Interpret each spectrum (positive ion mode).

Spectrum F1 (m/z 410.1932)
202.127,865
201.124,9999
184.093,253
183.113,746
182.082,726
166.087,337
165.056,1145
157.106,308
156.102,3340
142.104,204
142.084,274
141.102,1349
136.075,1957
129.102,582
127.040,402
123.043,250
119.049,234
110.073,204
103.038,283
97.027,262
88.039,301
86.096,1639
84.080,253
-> Ion C19H28N3O7+, likely [M+H]+ of C19H27N3O7; structure open. Confidence 0.91. tR 2.7 min.
Fragment ions: 86.096 C5H12N+; 127.040 C6H7O3+; 129.102 C6H13N2O+; 136.075 C8H10NO+; 141.102 C7H13N2O+; 156.102 C8H14NO2+; 165.056 C9H9O3+; 182.082 C9H12NO3+; 183.113 C9H15N2O2+; 201.124 C9H17N2O3+
Candidates for C19H27N3O7 [M+H]+, with the chance of each: Asp-Leu-Tyr, CC(C)CC(NC(=O)C(N)CC(=O)O)C(=O)NC(Cc1ccc(O)cc1)C(=O)O, p=0.30; Asp-Ile-Tyr, CCC(C)C(NC(=O)C(N)CC(=O)O)C(=O)NC(Cc1ccc(O)cc1)C(=O)O, p=0.07; something else, p=0.63

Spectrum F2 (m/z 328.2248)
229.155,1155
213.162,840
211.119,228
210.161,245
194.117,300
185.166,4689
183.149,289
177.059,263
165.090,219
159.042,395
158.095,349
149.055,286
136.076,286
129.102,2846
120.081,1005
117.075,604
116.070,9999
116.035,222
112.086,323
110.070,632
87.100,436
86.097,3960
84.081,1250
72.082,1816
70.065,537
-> [M+H]+ of C16H29N3O4; a weak lead is Leu-Val-Pro, CC(C)CC(N)C(=O)NC(C(=O)N1CCCC1C(=O)O)C(C)C or something close to it. Confidence 0.52. tR 2.8 min.
Fragment ions: 70.065 C4H8N+; 72.082 C4H10N+; 84.081 C5H10N+; 86.097 C5H12N+; 110.070 C5H8N3+; 116.070 C5H10NO2+; 120.081 C8H10N+; 129.102 C6H13N2O+; 185.166 C10H21N2O+; 229.155 C11H21N2O3+
Candidates for C16H29N3O4 [M+H]+, with the chance of each: Ile-Val-Pro, CCC(C)C(N)C(=O)NC(C(=O)N1CCCC1C(=O)O)C(C)C, p=0.10; Val-Ile-Pro, CCC(C)C(NC(=O)C(N)C(C)C)C(=O)N1CCCC1C(=O)O, p=0.08; Leu-Val-Pro, CC(C)CC(N)C(=O)NC(C(=O)N1CCCC1C(=O)O)C(C)C, p=0.06; Val-Leu-Pro, CC(C)CC(NC(=O)C(N)C(C)C)C(=O)N1CCCC1C(=O)O, p=0.04; something else, p=0.72

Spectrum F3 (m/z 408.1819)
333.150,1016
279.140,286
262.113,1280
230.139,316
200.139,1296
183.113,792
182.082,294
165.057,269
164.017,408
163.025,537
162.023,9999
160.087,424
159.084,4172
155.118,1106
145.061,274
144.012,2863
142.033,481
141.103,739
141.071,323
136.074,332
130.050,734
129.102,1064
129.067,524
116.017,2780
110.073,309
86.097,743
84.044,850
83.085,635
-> Ion C16H30N3O7S+, likely [M+H]+ of C16H29N3O7S; structure open. Class: Carboxylic acids and derivatives. Confidence 0.74. tR 2.9 min.
Fragment ions: 83.085 C6H11+; 84.044 C4H6NO+; 86.097 C5H12N+; 116.017 C4H6NOS+; 129.067 C5H9N2O2+; 129.102 C6H13N2O+; 130.050 C5H8NO3+; 141.103 C7H13N2O+; 144.012 C5H6NO2S+; 155.118 C8H15N2O+; 159.084 C8H15OS+; 162.023 C5H8NO3S+; 183.113 C9H15N2O2+; 200.139 C9H18N3O2+; 333.150 C14H25N2O5S+

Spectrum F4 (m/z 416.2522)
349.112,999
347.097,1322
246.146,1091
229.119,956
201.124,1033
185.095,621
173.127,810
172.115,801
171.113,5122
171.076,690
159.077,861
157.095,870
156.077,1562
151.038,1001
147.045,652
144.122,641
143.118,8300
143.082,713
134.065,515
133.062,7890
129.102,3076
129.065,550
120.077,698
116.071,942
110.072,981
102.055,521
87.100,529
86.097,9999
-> Ion C18H34N5O6+, likely [M+H]+ of C18H33N5O6; structure open. A better scan would help confirm this. Confidence 0.89. tR 2.9 min.
Fragment ions: 86.097 C5H12N+; 102.055 C4H8NO2+; 110.072 C5H8N3+; 116.071 C5H10NO2+; 120.077 C3H10N3O2+; 129.065 C5H9N2O2+; 129.102 C6H13N2O+; 133.062 C4H9N2O3+; 143.082 C6H11N2O2+; 143.118 C7H15N2O+; 147.045 C9H7O2+; 151.038 C8H7O3+; 156.077 C6H10N3O2+; 159.077 C6H11N2O3+; 171.076 C7H11N2O3+; 171.113 C8H15N2O2+; 173.127 C8H17N2O2+; 185.095 C13H13O+; 201.124 C9H17N2O3+

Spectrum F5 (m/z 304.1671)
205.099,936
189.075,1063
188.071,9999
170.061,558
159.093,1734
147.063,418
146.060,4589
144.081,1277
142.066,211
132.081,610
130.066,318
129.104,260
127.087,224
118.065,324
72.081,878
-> [M+H]+ of C16H21N3O3; a weak lead is Val-trp, CC(C)C(N)C(=O)NC(Cc1c[nH]c2ccccc12)C(=O)O or something close to it. Confidence 0.63. tR 2.9 min.
Fragment ions: 72.081 C4H10N+; 132.081 C9H10N+; 144.081 C10H10N+; 146.060 C9H8NO+; 159.093 C10H11N2+; 170.061 C11H8NO+; 188.071 C11H10NO2+; 205.099 C11H13N2O2+
Candidates for C16H21N3O3 [M+H]+, with the chance of each: Val-trp, CC(C)C(N)C(=O)NC(Cc1c[nH]c2ccccc12)C(=O)O, p=0.63; 2-(2-aminopentanoylamino)-3-(1H-indol-3-yl)propanoic acid, CCCC(N)C(=O)NC(Cc1c[nH]c2ccccc12)C(=O)O, p=0.07; tryptophylvaline, CC(C)C(NC(=O)C(N)Cc1c[nH]c2ccccc12)C(=O)O, p=0.04; something else, p=0.26

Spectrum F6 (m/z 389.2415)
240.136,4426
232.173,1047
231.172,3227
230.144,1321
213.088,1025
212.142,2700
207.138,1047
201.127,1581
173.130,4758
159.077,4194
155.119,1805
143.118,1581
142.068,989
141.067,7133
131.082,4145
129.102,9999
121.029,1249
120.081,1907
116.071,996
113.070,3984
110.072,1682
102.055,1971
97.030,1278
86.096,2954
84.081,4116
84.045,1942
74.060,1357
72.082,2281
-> Best ion formula, uncertain: C17H33N4O6+. A better scan would help confirm this. Confidence 0.71. tR 3.0 min.
Fragment ions: 72.082 C4H10N+; 74.060 C3H8NO+; 84.045 C4H6NO+; 84.081 C5H10N+; 86.096 C5H12N+; 97.030 C5H5O2+; 102.055 C4H8NO2+; 110.072 C5H8N3+; 113.070 C5H9N2O+; 116.071 C5H10NO2+; 120.081 C8H10N+; 121.029 C7H5O2+; 129.102 C6H13N2O+; 131.082 C5H11N2O2+; 141.067 C6H9N2O2+; 143.118 C7H15N2O+; 155.119 C8H15N2O+; 159.077 C6H11N2O3+; 173.130 C8H17N2O2+; 201.127 C14H17O+; 207.138 C13H19O2+; 212.142 C15H18N+; 213.088 C9H13N2O4+

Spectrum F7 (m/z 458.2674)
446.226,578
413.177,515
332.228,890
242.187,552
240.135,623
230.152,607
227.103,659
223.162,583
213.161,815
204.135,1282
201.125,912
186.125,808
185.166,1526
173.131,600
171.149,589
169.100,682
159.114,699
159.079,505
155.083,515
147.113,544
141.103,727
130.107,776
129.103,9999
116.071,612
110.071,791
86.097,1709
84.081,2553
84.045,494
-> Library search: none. Ranked ion formulas (unconfirmed): C22H40N3O5S+ (96% of fragment height). Small ions: 116.071 C5H10NO2+, 86.097 C5H12N+, 84.081 C5H10N+. Possible markers: 86.097 (leucine or isoleucine immonium), 84.081 (lysine or pipecolate immonium). tR 3.1 min.

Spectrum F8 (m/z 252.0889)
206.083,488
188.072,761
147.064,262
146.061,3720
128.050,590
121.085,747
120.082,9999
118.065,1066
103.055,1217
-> [M+H]+ of C12H13NO5; best candidate, uncertain: n-carboxyacetyl-d-phenylalanine, O=C(O)CC(=O)NC(Cc1ccccc1)C(=O)O. Confidence 0.52. tR 3.2 min.
Fragment ions: 103.055 C8H7+; 118.065 C8H8N+; 120.082 C8H10N+; 128.050 C9H6N+; 146.061 C9H8NO+; 188.072 C11H10NO2+
Candidates for C12H13NO5 [M+H]+, with the chance of each: n-carboxyacetyl-d-phenylalanine, O=C(O)CC(=O)NC(Cc1ccccc1)C(=O)O, p=0.52; something else, p=0.48

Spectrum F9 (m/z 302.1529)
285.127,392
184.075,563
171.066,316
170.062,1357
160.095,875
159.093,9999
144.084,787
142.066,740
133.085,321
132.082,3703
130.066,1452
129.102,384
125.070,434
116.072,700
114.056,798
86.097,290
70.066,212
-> [M+H]+ of C16H19N3O3; probably trp-pro, NC(Cc1c[nH]c2ccccc12)C(=O)N1CCCC1C(=O)O or a near isomer. A better scan would help confirm this. Confidence 0.78. tR 3.3 min.
Fragment ions: 114.056 C5H8NO2+; 116.072 C5H10NO2+; 125.070 C6H9N2O+; 130.066 C9H8N+; 132.082 C9H10N+; 142.066 C10H8N+; 159.093 C10H11N2+; 184.075 C12H10NO+
Candidates for C16H19N3O3 [M+H]+, with the chance of each: trp-pro, NC(Cc1c[nH]c2ccccc12)C(=O)N1CCCC1C(=O)O, p=0.78; something else, p=0.22

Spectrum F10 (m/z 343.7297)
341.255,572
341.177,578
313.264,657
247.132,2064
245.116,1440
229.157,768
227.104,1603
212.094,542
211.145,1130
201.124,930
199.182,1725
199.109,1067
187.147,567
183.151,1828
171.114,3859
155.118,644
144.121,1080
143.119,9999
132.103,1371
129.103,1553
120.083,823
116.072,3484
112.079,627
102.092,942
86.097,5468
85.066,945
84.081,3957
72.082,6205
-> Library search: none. Formula: undetermined. Small ions: 143.119 C7H15N2O+, 116.072 C5H10NO2+, 86.097 C5H12N+, 84.081 C5H10N+, 72.082 C4H10N+. Possible markers: 86.097 (leucine or isoleucine immonium), 84.081 (lysine or pipecolate immonium). tR 3.3 min.

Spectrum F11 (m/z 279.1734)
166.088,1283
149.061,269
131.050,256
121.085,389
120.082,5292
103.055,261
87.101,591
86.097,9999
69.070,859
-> [M+H]+ of C15H22N2O3; a weak lead is H-Ile-Phe, CCC(C)C(N)C(=O)NC(Cc1ccccc1)C(=O)O or something close to it. A better scan would help confirm this. Confidence 0.58. tR 3.3 min.
Fragment ions: 69.070 C5H9+; 86.097 C5H12N+; 120.082 C8H10N+
Candidates for C15H22N2O3 [M+H]+, with the chance of each: H-Ile-Phe, CCC(C)C(N)C(=O)NC(Cc1ccccc1)C(=O)O, p=0.22; H-Leu-Phe-OH, CC(C)CC(N)C(=O)NC(Cc1ccccc1)C(=O)O, p=0.14; something else, p=0.64

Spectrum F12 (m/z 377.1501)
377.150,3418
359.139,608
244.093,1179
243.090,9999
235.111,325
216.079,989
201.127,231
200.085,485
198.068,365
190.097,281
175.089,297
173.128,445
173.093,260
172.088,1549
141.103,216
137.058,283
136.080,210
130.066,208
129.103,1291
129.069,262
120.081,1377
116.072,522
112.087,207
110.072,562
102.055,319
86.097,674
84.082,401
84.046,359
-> [M+H]+ of C17H20N4O6; best candidate, uncertain: Riboflavin, Cc1cc2nc3c(=O)[nH]c(=O)nc-3n(CC(O)C(O)C(O)CO)c2cc1C. Confidence 0.64. tR 3.3 min.
Fragment ions: 84.082 C5H10N+; 86.097 C5H12N+; 110.072 C5H8N3+; 120.081 C8H10N+; 129.103 C6H13N2O+; 200.085 C4H14N3O6+; 216.079 C16H10N+
Candidates for C17H20N4O6 [M+H]+, with the chance of each: Riboflavin, Cc1cc2nc3c(=O)[nH]c(=O)nc-3n(CC(O)C(O)C(O)CO)c2cc1C, p=0.64; something else, p=0.36

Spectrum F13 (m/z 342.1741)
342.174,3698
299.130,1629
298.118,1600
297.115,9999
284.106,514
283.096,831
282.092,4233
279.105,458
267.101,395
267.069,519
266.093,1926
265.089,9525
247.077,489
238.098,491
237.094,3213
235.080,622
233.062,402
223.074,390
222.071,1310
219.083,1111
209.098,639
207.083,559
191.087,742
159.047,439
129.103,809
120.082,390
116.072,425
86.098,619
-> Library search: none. Formula: undetermined. Precursor loses C2H7N to 297.115. Small ions: 86.098 C5H12N+. tR 3.3 min.

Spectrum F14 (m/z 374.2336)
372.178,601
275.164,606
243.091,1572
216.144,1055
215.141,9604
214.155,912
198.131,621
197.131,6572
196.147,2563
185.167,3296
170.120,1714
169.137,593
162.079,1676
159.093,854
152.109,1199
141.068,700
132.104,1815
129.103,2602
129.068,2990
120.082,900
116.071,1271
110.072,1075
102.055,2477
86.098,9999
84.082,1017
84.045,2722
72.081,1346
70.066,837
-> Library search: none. Formula: undetermined. Small ions: 116.071 C5H10NO2+, 102.055 C4H8NO2+, 86.098 C5H12N+, 84.082 C5H10N+, 84.045 C4H6NO+, 72.081 C4H10N+, 70.066 C4H8N+. Possible markers: 86.098 (leucine or isoleucine immonium), 84.045 (glutamate or glutamine fragment). tR 3.4 min.

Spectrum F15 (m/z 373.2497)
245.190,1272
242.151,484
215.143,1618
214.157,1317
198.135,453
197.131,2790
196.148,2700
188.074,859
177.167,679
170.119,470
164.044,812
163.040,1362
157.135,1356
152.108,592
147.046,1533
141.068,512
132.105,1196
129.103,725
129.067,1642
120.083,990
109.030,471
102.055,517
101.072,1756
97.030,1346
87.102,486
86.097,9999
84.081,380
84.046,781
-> Ion C17H33N4O5+, likely [M+H]+ of C17H32N4O5; structure open. Confidence 0.84. tR 3.5 min.
Fragment ions: 84.046 C4H6NO+; 86.097 C5H12N+; 97.030 C5H5O2+; 101.072 C4H9N2O+; 102.055 C4H8NO2+; 109.030 C6H5O2+; 129.067 C5H9N2O2+; 129.103 C6H13N2O+; 147.046 C9H7O2+; 152.108 C9H14NO+; 163.040 C9H7O3+; 164.044 C7H6N3O2+; 170.119 C9H16NO2+; 197.131 C15H17+; 214.157 C15H20N+; 215.143 C15H19O+

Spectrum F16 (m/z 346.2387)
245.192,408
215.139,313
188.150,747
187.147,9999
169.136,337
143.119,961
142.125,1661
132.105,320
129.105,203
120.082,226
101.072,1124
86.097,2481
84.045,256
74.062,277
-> [M+H]+ of C16H31N3O5; a weak lead is Thr-Leu-Ile, CCC(C)C(NC(=O)C(CC(C)C)NC(=O)C(N)C(C)O)C(=O)O or something close to it. Confidence 0.51. tR 3.5 min.
Fragment ions: 86.097 C5H12N+; 101.072 C4H9N2O+; 143.119 C7H15N2O+; 187.147 C14H19+
Candidates for C16H31N3O5 [M+H]+, with the chance of each: Thr-Ile-Leu, CCC(C)C(NC(=O)C(N)C(C)O)C(=O)NC(CC(C)C)C(=O)O, p=0.10; Thr-Ile-Ile, CCC(C)C(NC(=O)C(NC(=O)C(N)C(C)O)C(C)CC)C(=O)O, p=0.08; Thr-Leu-Ile, CCC(C)C(NC(=O)C(CC(C)C)NC(=O)C(N)C(C)O)C(=O)O, p=0.05; Thr-Leu-Leu, CC(C)CC(NC(=O)C(CC(C)C)NC(=O)C(N)C(C)O)C(=O)O, p=0.04; something else, p=0.73

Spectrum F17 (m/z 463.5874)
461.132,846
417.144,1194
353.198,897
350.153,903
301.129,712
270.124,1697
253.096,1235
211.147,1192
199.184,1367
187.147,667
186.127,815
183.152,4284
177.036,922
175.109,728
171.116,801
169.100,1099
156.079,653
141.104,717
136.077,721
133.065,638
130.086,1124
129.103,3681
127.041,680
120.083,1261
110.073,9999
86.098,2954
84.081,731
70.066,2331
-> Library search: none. Formula: undetermined. Small ions: 141.104 C7H13N2O+, 86.098 C5H12N+, 84.081 C5H10N+, 70.066 C4H8N+. Possible markers: 86.098 (leucine or isoleucine immonium), 70.066 (proline immonium). tR 3.5 min.

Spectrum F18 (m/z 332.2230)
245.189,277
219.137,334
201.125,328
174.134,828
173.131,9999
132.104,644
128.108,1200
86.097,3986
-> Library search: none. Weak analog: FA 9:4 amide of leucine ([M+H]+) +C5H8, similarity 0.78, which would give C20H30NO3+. Ranked ion formulas (unconfirmed): C20H30NO3+ (69% of fragment height). If right, neutral C20H29NO3, [M+H]+. Under C20H30NO3+: main product ions: 173.131 C13H17+, 128.108 C7H14NO+, 86.097 C5H12N+. tR 3.5 min.

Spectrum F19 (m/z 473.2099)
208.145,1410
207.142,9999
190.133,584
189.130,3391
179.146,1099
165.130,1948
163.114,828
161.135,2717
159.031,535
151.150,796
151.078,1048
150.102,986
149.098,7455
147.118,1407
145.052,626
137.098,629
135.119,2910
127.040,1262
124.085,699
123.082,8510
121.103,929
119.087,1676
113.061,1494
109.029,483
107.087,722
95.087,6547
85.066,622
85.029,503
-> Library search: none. Formula: undetermined. Small ions: 151.150 C11H19+, 123.082 C8H11O+, 113.061 C6H9O2+, 95.087 C7H11+, 85.029 C4H5O2+. tR 3.6 min.

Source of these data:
Source given for the study: food metagenome
MS platform: maXis
This injection: method: C18 reverse phase, positive ESI, maXis Impact HD; extract: ethanol-water; material: food
Dataset: GFOP - Food - Plate1-26;28
